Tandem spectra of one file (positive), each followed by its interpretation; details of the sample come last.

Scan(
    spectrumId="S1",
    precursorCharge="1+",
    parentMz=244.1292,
    peakList=[(69.070, 4), (70.065, 4, "C4H8N+"), (72.081, 11, "C4H10N+"), (84.081, 5, "C5H10N+"), (86.097, 100, "C5H12N+"), (87.056, 5, "C3H7N2O+"), (129.102, 13, "C6H13N2O+"), (133.061, 44, "C4H9N2O3+"), (143.118, 7, "C7H15N2O+"), (229.119, 9)]
)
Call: C10H18N3O4+; most likely C10H17N3O4 as [M+H]+. No structure assigned. This scan alone may not settle the call. Observed at 0.6 min.
Candidates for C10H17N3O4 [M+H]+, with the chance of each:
  Pro-Gln, NC(=O)CCC(NC(=O)C1CCCN1)C(=O)O: 33%
  not listed: 67%

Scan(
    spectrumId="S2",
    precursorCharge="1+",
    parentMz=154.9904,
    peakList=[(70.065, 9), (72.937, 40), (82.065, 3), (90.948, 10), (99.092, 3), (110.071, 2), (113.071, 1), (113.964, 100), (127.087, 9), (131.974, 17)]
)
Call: Likely inorganic or metal-containing ion. Observed at 0.6 min.

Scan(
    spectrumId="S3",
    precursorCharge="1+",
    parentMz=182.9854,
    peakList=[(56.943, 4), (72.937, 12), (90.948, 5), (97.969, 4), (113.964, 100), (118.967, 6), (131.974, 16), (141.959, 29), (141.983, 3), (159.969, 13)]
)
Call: Likely inorganic or metal-containing ion. Observed at 0.6 min.

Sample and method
Instrument: Q Exactive
Preparation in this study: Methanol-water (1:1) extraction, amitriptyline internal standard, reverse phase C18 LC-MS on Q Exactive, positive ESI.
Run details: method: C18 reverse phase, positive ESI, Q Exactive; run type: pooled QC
Study: Bacteroides thetaiotaomicron
